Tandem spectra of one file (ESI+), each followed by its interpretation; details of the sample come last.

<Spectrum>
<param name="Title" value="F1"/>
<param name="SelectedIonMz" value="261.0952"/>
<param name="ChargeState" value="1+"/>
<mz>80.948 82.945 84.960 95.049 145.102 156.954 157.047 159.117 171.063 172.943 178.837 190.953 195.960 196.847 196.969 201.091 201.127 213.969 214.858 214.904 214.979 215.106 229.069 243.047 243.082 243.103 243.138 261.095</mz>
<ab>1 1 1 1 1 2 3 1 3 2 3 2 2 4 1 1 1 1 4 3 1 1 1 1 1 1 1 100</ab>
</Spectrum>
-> Neutral losses: CH4O to 229.069. Small ions: 159.117 C12H15+, 145.102 C11H13+, 95.049 C6H7O+. tR 42 s.

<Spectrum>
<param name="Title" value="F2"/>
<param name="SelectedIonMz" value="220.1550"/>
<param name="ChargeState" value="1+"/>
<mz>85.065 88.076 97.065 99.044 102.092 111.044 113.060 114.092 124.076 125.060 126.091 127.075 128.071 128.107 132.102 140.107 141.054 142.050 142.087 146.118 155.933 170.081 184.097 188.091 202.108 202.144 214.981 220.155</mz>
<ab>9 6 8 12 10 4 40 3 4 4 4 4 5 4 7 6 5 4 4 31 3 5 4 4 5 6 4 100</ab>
<ann>"C5H9O+ loss of C5H13NO3" "C4H10NO+ loss of C6H12O3" "C6H9O+ loss of C4H13NO3" "C5H7O2+ loss of C5H15NO2" "C5H12NO+ loss of C5H10O3" "C6H7O2+ loss of C4H15NO2" "C6H9O2+ loss of C4H13NO2" "C6H12NO+ loss of C4H10O3" "C7H10NO+ loss of C3H12O3" "C7H9O2+ loss of C3H13NO2" "C7H12NO+ loss of C3H10O3" "C7H11O2+ loss of C3H11NO2" "" "C7H14NO+ loss of C3H8O3" "C6H14NO2+ loss of C4H8O2" "C8H14NO+ loss of C2H8O3" "" "" "C7H12NO2+ loss of C3H10O2" "C7H16NO2+ loss of C3H6O2" "" "" "" "" "" "C10H20NO3+ loss of H2O" "" "C10H22NO4+ precursor"</ann>
</Spectrum>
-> C10H22NO4+; most likely C10H21NO4 as [M+H]+. No structure assigned. Estimated probability 0.87. tR 42 s.

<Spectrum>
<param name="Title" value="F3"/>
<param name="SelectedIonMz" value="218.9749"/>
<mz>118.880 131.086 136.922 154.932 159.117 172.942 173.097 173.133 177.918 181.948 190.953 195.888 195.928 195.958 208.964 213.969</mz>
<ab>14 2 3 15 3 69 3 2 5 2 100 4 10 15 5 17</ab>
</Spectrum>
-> Likely inorganic or metal-containing ion. Estimated probability 0.80. tR 45 s.

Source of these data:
Source given for the study: environmental samples
Instrument: Q Exactive
Method: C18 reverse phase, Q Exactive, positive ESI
Extract: solid phase extraction (PPL), methanol
Material: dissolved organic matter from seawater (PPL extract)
Project: Lab ETNP 2017 and 2018
